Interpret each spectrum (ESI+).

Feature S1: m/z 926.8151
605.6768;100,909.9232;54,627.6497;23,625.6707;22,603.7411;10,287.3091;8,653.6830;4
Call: Best ion formula, uncertain: C59H108NO6+. It comes off at 28.1 min.

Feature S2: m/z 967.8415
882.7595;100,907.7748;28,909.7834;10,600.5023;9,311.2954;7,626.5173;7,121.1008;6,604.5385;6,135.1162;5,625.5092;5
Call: Best ion formula, uncertain: C61H111N2O6+. Another ion of the same compound would help confirm this. It comes off at 28.1 min.

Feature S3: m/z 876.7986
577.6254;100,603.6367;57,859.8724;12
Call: Best ion formula, uncertain: C55H106NO6+. It comes off at 28.2 min.
Annotated peaks: 577.6254: C40H81O+

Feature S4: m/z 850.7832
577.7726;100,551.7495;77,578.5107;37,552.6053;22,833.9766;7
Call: Best ion formula, uncertain: C53H104NO6+. It comes off at 28.2 min.

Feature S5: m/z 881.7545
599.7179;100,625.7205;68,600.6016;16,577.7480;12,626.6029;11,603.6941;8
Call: The ion is C55H102NaO6+. This scan alone may not settle the call. It comes off at 28.2 min.

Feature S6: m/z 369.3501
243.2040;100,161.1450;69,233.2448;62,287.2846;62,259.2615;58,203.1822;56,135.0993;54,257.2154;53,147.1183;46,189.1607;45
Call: Best ion formula, uncertain: C27H45+. This scan alone may not settle the call. Much of the strong signal is not assigned to this ion. It comes off at 28.2 min.

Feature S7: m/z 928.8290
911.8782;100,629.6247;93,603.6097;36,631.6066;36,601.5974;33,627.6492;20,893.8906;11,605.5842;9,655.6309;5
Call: Best ion formula, uncertain: C59H110NO6+. It comes off at 28.3 min.

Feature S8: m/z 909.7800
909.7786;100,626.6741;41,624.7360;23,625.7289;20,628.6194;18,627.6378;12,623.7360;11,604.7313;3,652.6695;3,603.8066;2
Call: Best ion formula, uncertain: C57H104NaO6+. What was isolated is the M+2 isotope of that ion. It comes off at 28.4 min.

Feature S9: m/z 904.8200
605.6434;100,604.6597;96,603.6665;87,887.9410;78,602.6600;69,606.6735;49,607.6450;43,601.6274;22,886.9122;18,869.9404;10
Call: The ion is C57H108NO6+. What was isolated is the M+2 isotope of that ion. It comes off at 28.4 min.

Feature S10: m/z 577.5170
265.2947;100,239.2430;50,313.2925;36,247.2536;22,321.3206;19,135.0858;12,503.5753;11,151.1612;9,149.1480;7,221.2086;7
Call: Best ion formula, uncertain: C37H69O4+. This scan alone may not settle the call. It comes off at 28.4 min.

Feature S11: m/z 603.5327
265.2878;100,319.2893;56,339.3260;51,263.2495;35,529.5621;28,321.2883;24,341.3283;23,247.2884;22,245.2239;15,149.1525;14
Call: Best ion formula, uncertain: C39H71O4+. It comes off at 28.4 min.

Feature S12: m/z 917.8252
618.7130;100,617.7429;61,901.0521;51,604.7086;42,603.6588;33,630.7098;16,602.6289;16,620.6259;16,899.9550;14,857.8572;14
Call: Best ion formula, uncertain: C57H109N2O6+. Another ion of the same compound would help confirm this. It comes off at 28.4 min.

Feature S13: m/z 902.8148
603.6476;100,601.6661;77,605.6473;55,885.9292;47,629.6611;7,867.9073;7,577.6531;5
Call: The ion is C57H108NO6+. It comes off at 28.4 min.

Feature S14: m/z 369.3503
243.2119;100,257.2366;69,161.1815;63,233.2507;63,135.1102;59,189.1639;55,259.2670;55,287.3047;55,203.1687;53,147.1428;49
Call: Best ion formula, uncertain: C27H45+. This scan alone may not settle the call. Much of the strong signal is not assigned to this ion. It comes off at 28.4 min.

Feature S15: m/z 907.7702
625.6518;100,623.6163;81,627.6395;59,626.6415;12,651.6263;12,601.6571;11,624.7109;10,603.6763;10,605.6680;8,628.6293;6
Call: The ion is C57H104NaO6+. This scan alone may not settle the call. It comes off at 28.4 min.

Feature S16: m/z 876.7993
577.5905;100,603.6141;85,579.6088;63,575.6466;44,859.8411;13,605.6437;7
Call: Best ion formula, uncertain: C55H106NO6+. It comes off at 28.5 min.
Annotated peaks: 575.6466: C41H83+ | 577.5905: C39H77O2+ | 579.6088: C39H79O2+

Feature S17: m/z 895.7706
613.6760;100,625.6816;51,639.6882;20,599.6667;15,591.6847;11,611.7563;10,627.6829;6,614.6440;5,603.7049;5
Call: The ion is C56H104NaO6+. This scan alone may not settle the call. It comes off at 28.5 min.

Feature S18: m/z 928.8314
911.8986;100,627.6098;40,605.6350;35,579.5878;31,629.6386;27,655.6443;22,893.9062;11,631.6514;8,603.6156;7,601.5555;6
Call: Best ion formula, uncertain: C59H110NO6+. This scan alone may not settle the call. It comes off at 28.5 min.

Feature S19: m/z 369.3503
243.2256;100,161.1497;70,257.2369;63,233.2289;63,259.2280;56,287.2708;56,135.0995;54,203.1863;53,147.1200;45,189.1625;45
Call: The ion is C27H45+. This scan alone may not settle the call. Much of the strong signal is not assigned to this ion. It comes off at 28.6 min.

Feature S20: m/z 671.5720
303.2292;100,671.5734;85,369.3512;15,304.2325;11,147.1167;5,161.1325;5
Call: A weak lead: CE 18:2, C45H76O2, [M+Na]+. Confidence 0.58. It comes off at 28.6 min.
Annotated peaks: 147.1167: C11H15+ | 161.1325: C12H17+ | 303.2292: C18H32NaO2+ | 369.3512: C27H45+ | 671.5734: precursor

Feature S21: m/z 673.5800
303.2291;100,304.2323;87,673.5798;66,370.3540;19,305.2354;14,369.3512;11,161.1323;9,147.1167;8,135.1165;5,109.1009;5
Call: Best ion formula, uncertain: C45H76NaO2+. What was isolated is the M+2 isotope of that ion. It comes off at 28.6 min.

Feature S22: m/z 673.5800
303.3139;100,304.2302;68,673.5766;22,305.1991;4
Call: Best ion formula, uncertain: C45H76NaO2+. What was isolated is the M+2 isotope of that ion. It comes off at 28.6 min.

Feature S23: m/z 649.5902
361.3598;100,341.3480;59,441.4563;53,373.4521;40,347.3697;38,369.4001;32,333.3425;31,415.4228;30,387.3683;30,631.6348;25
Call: Best ion formula, uncertain: C45H77O2+. This scan alone may not settle the call. Much of the strong signal is not assigned to this ion. It comes off at 28.7 min.

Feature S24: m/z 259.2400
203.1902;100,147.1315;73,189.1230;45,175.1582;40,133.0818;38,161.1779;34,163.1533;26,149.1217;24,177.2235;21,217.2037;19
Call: The ion is C19H31+. This scan alone may not settle the call. Much of the strong signal is not assigned to this ion. It comes off at 28.7 min.

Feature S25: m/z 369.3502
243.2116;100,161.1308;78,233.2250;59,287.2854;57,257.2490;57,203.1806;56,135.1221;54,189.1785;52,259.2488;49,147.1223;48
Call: Best ion formula, uncertain: C27H45+. This scan alone may not settle the call. Much of the strong signal is not assigned to this ion. It comes off at 28.7 min.

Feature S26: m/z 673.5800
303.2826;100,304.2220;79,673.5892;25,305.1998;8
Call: Best ion formula, uncertain: C45H76NaO2+. What was isolated is the M+2 isotope of that ion. It comes off at 28.7 min.

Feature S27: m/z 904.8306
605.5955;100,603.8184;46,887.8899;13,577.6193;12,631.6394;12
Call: Best ion formula, uncertain: C57H110NO6+. It comes off at 28.8 min.

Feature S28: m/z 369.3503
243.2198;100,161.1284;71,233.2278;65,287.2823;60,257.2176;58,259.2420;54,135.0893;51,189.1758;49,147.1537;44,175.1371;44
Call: The ion is C27H45+. This scan alone may not settle the call. Much of the strong signal is not assigned to this ion. It comes off at 28.9 min.

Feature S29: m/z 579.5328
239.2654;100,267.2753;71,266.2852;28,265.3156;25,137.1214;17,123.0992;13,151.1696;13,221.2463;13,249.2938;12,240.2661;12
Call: The ion is C37H71O4+. This scan alone may not settle the call. It comes off at 28.9 min.

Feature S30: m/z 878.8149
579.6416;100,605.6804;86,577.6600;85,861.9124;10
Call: Best ion formula, uncertain: C55H108NO6+. Confidence 0.77. It comes off at 28.9 min.
Annotated peaks: 579.6416: C40H83O+

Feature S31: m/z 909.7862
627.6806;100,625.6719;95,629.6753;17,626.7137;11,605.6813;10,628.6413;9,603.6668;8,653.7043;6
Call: The ion is C57H106NaO6+. This scan alone may not settle the call. It comes off at 29.0 min.

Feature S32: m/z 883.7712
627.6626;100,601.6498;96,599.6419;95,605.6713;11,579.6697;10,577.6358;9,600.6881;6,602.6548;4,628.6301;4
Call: The ion is C55H104NaO6+. This scan alone may not settle the call. It comes off at 29.0 min.

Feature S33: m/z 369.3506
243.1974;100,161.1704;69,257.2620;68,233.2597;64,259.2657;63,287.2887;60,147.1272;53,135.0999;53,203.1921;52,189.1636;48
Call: The ion is C27H45+. This scan alone may not settle the call. Much of the strong signal is not assigned to this ion. It comes off at 29.0 min.

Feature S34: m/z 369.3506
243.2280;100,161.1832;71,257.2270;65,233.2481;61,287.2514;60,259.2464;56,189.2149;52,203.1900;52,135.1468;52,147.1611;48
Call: The ion is C27H45+. This scan alone may not settle the call. Much of the strong signal is not assigned to this ion. It comes off at 29.3 min.

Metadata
Sample origin: Homo sapiens
Mass spectrometer: LTQ Velos ETD
Study design: Plasma lipidomics (LC-MS/MS) of people in a rare undiagnosed disease network, their relatives and a reference population without known metabolic disease. The design supports comparing patient and family samples against reference individuals, with blanks and NIST plasma QCs monitoring data quality.
Material: blood plasma
Clinical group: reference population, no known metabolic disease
Method: LC-MS/MS lipidomics positive mode
Dataset: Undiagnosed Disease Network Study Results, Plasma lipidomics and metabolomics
